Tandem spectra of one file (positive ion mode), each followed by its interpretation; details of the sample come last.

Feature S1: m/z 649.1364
649.136 / 999 <C27H30NaO17+ precursor>
503.078 / 57 <C21H20NaO13+>
342.974 / 54
340.023 / 73
331.100 / 656 <C12H20NaO9+>
293.066 / 71 <C14H13O7+>
281.132 / 63 <C22H17+>
279.997 / 54
271.079 / 86 <C10H16NaO7+>
231.096 / 55
135.116 / 57 <C10H15+>
What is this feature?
Likely myricetin-O-hexosyl-deoxyhexoside, CC1OC(OC2C(Oc3c(-c4cc(O)c(O)c(O)c4)oc4cc(O)cc(O)c4c3=O)OC(CO)C(O)C2O)C(O)C(O)C1O or a close isomer (C27H30O17, [M+Na]+). Likely class: Flavonoids. (p = 0.74). Retention 214 s.
Ranked candidates for C27H30O17 [M+Na]+: myricetin-3-rutinoside, CC1OC(OCC2OC(Oc3c(-c4cc(O)c(O)c(O)c4)oc4cc(O)cc(O)c4c3=O)C(O)C(O)C2O)C(O)C(O)C1O, p=20% | myricetin-O-hexosyl-deoxyhexoside, CC1OC(OC2C(Oc3c(-c4cc(O)c(O)c(O)c4)oc4cc(O)cc(O)c4c3=O)OC(CO)C(O)C2O)C(O)C(O)C1O, p=12% | 6,8-Dihydroxykaempferol 3-rutinoside, CC1OC(OCC2OC(Oc3c(-c4ccc(O)cc4)oc4c(O)c(O)c(O)c(O)c4c3=O)C(O)C(O)C2O)C(O)C(O)C1O, p=7% | CC1OC(Oc2c(-c3cc(O)c(O)c(O)c3)oc3cc(O)cc(O)c3c2=O)C(O)C(OC2OC(CO)C(O)C(O)C2O)C1O, p=6% | O=c1c(OC2CC(O)C(O)C(COC3OC(CO)C(O)C(O)C3O)O2)c(-c2cc(O)c(O)c(O)c2)oc2cc(O)cc(O)c12, p=4% | other, p=51%

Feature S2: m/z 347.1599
347.156 / 76
331.156 / 41
330.152 / 190
329.150 / 999 <C18H21N2O4+>
302.120 / 47
301.117 / 162 <C16H17N2O4+>
299.108 / 46
290.148 / 53
286.124 / 83
285.122 / 331 <C16H17N2O3+>
283.108 / 40 <C16H15N2O3+>
266.105 / 65
265.099 / 39
260.140 / 36
258.097 / 68
257.092 / 163 <C14H13N2O3+>
256.084 / 201 <C14H12N2O3+•>
255.109 / 68
254.099 / 152
253.096 / 522 <C15H13N2O2+>
241.093 / 81
240.086 / 143 <C11H14NO5+>
239.086 / 71
230.096 / 34
229.097 / 160 <C13H13N2O2+>
226.104 / 37
216.153 / 40
160.082 / 62
Annotation?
Ion C18H23N2O5+, likely [M+H]+ of C18H22N2O5; structure open. (p = 0.74). Retention 207 s.

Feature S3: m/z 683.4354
683.434 / 999 <C35H64NaO11+ precursor>
681.377 / 15
425.210 / 14
397.179 / 14
369.187 / 16
367.168 / 13
341.157 / 14 <C15H26NaO7+>
337.201 / 13 <C19H29O5+>
329.157 / 13 <C14H26NaO7+>
323.145 / 24
311.143 / 13 <C23H19O+>
295.152 / 13 <C14H24NaO5+>
283.116 / 12
279.123 / 17 <C15H19O5+>
267.119 / 17
253.102 / 29 <C20H13+>
237.109 / 18
221.114 / 23 <C11H18NaO3+>
211.095 / 30 <C9H16NaO4+>
209.077 / 31
197.079 / 28
195.097 / 12
193.081 / 17
181.085 / 10
179.066 / 10
137.057 / 24
123.042 / 48
121.062 / 17 <C6H10NaO+>
Annotation?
Ion formula probably C35H64NaO11+. This ion alone may not settle the call. (p = 0.66). Retention 455 s.

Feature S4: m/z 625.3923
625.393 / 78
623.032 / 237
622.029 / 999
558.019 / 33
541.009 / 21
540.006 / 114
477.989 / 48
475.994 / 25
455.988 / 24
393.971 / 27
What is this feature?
Ion formula probably C34H57O10+. The call may need more than this one scan. Some main peaks are unassigned, so the spectrum may be mixed. Retention 431 s.

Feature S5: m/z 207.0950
207.094 / 613 <C11H15N2S+ precursor>
180.065 / 58
179.064 / 775 <C9H11N2S+>
178.055 / 327 <C9H10N2S+•>
177.044 / 63
166.985 / 84
165.981 / 46
164.036 / 44
163.032 / 775 <C8H7N2S+>
154.048 / 34
153.026 / 34
152.033 / 60
151.031 / 686
150.024 / 999 <C7H6N2S+•>
136.022 / 283 <C7H6NS+>
124.021 / 82
123.013 / 58
120.079 / 37
108.002 / 43
87.047 / 37
Best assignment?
Tentatively N,N-diethyl-1,3-benzothiazol-2-amine, CCN(CC)c1nc2ccccc2s1 (C11H14N2S, [M+H]+). Likely class: Benzothiazoles. (p = 0.66). Retention 271 s.
Ranked candidates for C11H14N2S [M+H]+: N,N-diethyl-1,3-benzothiazol-2-amine, CCN(CC)c1nc2ccccc2s1, p=66% | other, p=34%

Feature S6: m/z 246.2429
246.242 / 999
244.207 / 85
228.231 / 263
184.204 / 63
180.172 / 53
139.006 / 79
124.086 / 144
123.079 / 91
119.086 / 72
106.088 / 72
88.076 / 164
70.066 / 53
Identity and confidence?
Composition C14H32NO2+; not identified further. This scan alone may not settle the call. Retention 306 s.

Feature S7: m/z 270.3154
270.316 / 999 <C18H40N+ precursor>
187.225 / 44
186.221 / 373 <C12H28N+>
184.206 / 47 <C12H26N+>
137.096 / 13
123.080 / 12
123.041 / 9
121.101 / 9
107.049 / 8
102.127 / 58 <C6H16N+>
Identity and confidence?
Composition C18H40N+; not identified further. Likely class: Organonitrogen compounds. This scan alone may not settle the call. (p = 0.91). Retention 404 s.

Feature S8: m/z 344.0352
344.034 / 999 <C16H14N3S3+ precursor>
331.006 / 56
329.010 / 229 <C15H11N3S3+•>
328.002 / 188 <C15H10N3S3+>
300.967 / 50
298.976 / 124
296.032 / 74 <C15H10N3S2+>
287.983 / 61 <C13H8N2S3+•>
209.021 / 77 <C9H9N2S2+>
195.000 / 61
179.107 / 49
178.055 / 325 <C9H10N2S+•>
163.032 / 81 <C8H7N2S+>
161.057 / 46
150.034 / 80
149.029 / 511 <C8H7NS+•>
139.075 / 62
137.096 / 58
123.118 / 68
123.080 / 76
111.081 / 50
109.065 / 59
107.086 / 46
101.062 / 62
97.066 / 49
93.071 / 52
What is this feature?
Ion formula probably C16H14N3S3+. Likely class: Benzothiazoles. (p = 0.59). Retention 414 s.
Ranked candidates for C16H13N3S3 [M+H]+: CSc1cccc2sc(Nc3ccc4nc(C)sc4c3)nc12, p=8% | CSc1ccc2nc(Nc3ccc4nc(C)sc4c3)sc2c1, p=4% | other, p=88%

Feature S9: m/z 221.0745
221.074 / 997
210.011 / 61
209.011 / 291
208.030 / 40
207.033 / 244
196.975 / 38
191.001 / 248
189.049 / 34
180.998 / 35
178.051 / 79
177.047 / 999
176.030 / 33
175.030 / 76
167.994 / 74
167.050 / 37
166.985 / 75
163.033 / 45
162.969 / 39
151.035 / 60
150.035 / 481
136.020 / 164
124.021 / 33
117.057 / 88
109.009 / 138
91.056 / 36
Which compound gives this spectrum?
Composition C11H13N2OS+; not identified further. This scan alone may not settle the call. Retention 327 s.

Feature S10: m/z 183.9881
183.987 / 31 <C7H6NOS2+ precursor>
167.973 / 59
166.982 / 143
165.977 / 999 <C7H4NS2+>
138.966 / 77
132.997 / 33
130.040 / 64
123.010 / 22
122.005 / 273 <C6H4NS+>
108.002 / 293 <C6H4S+•>
102.034 / 26
Which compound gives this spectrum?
Tentatively 2-hydroxysulfanyl-1,3-benzothiazole, OSc1nc2ccccc2s1 (C7H5NOS2, [M+H]+). (p = 0.60). Retention 266 s.
Ranked candidates for C7H5NOS2 [M+H]+: 2-hydroxysulfanyl-1,3-benzothiazole, OSc1nc2ccccc2s1, p=60% | other, p=40%

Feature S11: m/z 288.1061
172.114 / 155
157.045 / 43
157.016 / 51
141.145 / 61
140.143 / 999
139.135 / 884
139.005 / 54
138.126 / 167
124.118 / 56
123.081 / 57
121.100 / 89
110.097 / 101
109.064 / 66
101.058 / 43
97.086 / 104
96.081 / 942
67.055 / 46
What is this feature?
Tentative formulas, best first: C16H18NO2S+, score 0.54; C10H19NNaO7+, score 0.27. The first would be C16H17NO2S as [M+H]+. Assuming C16H18NO2S+: fragments: 110.097 C7H12N+, 96.081 C6H10N+. Retention 404 s.

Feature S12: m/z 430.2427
430.244 / 173 <C21H36NO8+ precursor>
242.140 / 53 <C12H20NO4+>
217.125 / 80
216.122 / 999 <C10H18NO4+>
209.077 / 59
190.967 / 42
187.032 / 53
176.092 / 45 <C7H14NO4+>
175.027 / 67
159.066 / 254 <C7H11O4+ (piece *CCOC(=O)CCC(=O)OC)>
128.105 / 47
123.118 / 129 <C9H15+>
123.040 / 43
115.038 / 156
102.092 / 46 <C5H12NO+>
81.070 / 61 <C6H9+>
Best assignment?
[M+H]+ of C21H35NO8, probably COC(=O)CCC(=O)OCCN1C(C)(C)CC(OC(=O)CCC(=O)OC)CC1(C)C. Likely class: Carboxylic acids and derivatives. (p = 0.77). Retention 237 s.
Ranked candidates for C21H35NO8 [M+H]+: COC(=O)CCC(=O)OCCN1C(C)(C)CC(OC(=O)CCC(=O)OC)CC1(C)C, p=77% | other, p=23%

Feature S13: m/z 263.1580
263.158 / 662 <C15H23N2S+ precursor>
208.097 / 145
207.095 / 739 <C11H15N2S+>
205.083 / 32
163.032 / 67 <C8H7N2S+>
153.027 / 23
152.035 / 94
151.032 / 999 <C7H7N2S+>
150.024 / 37
124.023 / 72
123.081 / 28
Identity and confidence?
Tentatively N,N-dibutyl-1,3-benzothiazol-2-amine, CCCCN(CCCC)c1nc2ccccc2s1 (C15H22N2S, [M+H]+). Likely class: Benzothiazoles. (p = 0.52). Retention 435 s.
Ranked candidates for C15H22N2S [M+H]+: N,N-dibutyl-1,3-benzothiazol-2-amine, CCCCN(CCCC)c1nc2ccccc2s1, p=52% | N,N-bis(2-methylpropyl)-1,3-benzothiazol-2-amine, CC(C)CN(CC(C)C)c1nc2ccccc2s1, p=4% | other, p=44%

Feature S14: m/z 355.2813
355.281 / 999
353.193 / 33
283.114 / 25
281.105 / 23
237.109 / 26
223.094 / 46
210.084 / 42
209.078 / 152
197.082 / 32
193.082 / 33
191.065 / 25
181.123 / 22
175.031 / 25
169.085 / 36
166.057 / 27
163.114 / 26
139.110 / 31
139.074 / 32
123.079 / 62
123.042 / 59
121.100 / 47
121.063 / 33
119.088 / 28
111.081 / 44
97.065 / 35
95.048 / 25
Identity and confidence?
Small ions: 111.081 C7H11O+, 97.065 C6H9O+. Retention 465 s.

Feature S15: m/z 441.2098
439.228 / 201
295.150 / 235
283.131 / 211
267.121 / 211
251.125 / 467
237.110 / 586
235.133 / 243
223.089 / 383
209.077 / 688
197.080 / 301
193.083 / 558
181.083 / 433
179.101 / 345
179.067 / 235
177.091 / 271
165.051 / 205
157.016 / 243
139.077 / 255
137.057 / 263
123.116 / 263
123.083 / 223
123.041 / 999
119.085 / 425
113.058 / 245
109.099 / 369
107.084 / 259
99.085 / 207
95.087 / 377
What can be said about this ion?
Mass differences fit C6H10O4 to 295.150. Small ions: 119.085 C9H11+. Retention 474 s.

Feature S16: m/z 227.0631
227.063 / 999 <C13H11N2S+ precursor>
225.045 / 11
210.039 / 10
200.052 / 14 <C12H10NS+>
195.091 / 11
194.085 / 44 <C13H10N2+•>
151.028 / 9
150.023 / 76
149.017 / 116 <C7H5N2S+>
139.005 / 8
135.016 / 13
126.016 / 10
125.023 / 23
124.021 / 346 <C6H6NS+>
123.081 / 17
122.005 / 10
121.100 / 10
118.053 / 12
109.101 / 10
109.064 / 7
109.010 / 34 <C6H5S+>
107.088 / 7
105.043 / 10
93.057 / 39 <C6H7N+•>
92.050 / 67 <C6H6N+>
80.049 / 21 <C5H6N+>
Best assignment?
Tentatively N-phenyl-1,3-benzothiazol-2-amine, c1ccc(Nc2nc3ccccc3s2)cc1 (C13H10N2S, [M+H]+). Likely class: Benzothiazoles. (p = 0.56). Retention 369 s.
Ranked candidates for C13H10N2S [M+H]+: N-phenyl-1,3-benzothiazol-2-amine, c1ccc(Nc2nc3ccccc3s2)cc1, p=56% | other, p=44%

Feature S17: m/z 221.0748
221.075 / 851 <C11H13N2OS+ precursor>
178.051 / 115
177.048 / 999 <C9H9N2S+>
163.030 / 59
150.037 / 546 <C8H8NS+>
137.031 / 49
136.020 / 156
123.073 / 46
119.085 / 62
117.060 / 57
109.010 / 76 <C6H5S+>
104.048 / 58
Best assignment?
Tentatively 2-(4-Morpholinyl)benzothiazole, c1ccc2sc(N3CCOCC3)nc2c1 or a related isomer (C11H12N2OS, [M+H]+). The call may need more than this one scan. (p = 0.55). Retention 383 s.
Ranked candidates for C11H12N2OS [M+H]+: 2-(4-Morpholinyl)benzothiazole, c1ccc2sc(N3CCOCC3)nc2c1, p=40% | other, p=60%

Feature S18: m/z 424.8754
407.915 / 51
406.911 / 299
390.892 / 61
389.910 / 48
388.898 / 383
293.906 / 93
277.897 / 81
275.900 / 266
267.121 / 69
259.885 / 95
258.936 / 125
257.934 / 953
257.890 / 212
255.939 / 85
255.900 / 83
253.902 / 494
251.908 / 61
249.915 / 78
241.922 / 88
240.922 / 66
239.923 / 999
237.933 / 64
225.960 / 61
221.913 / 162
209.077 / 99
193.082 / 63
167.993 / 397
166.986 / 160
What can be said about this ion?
Reads as inorganic or metal-containing ion. (p = 0.80). Retention 265 s.

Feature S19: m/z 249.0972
193.086 / 22
185.048 / 28
157.048 / 195
157.013 / 89
140.006 / 47
139.002 / 999
133.049 / 66 <C5H9O4+>
129.054 / 249 <C6H9O3+>
129.016 / 86
115.038 / 130 <C5H7O3+>
111.007 / 533 <C5H3O3+>
101.023 / 160 <C4H5O3+>
83.013 / 212 <C4H3O2+>
68.998 / 42 <C3HO2+>
What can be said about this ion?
Ion C10H17O7+, likely [M+H]+ of C10H16O7; structure open. Likely class: Carboxylic acids and derivatives. (p = 0.94). Retention 210 s.
Ranked candidates for C10H16O7 [M+H]+: CCOC(=O)CC(O)(CC(=O)OCC)C(=O)O, p=16% | 5-ethoxy-3-ethoxycarbonyl-3-hydroxy-5-oxopentanoic acid, CCOC(=O)CC(O)(CC(=O)O)C(=O)OCC, p=15% | other, p=69%

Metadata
Source given for the study: food metagenome
Instrument: maXis
Preparation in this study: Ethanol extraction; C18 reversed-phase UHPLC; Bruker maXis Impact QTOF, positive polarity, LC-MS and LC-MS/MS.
Food: Plantain
Material: food
Method: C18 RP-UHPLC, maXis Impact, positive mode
Extract: ethanol
Setting: Amazon food
Project: UrbanizationGradient Foods
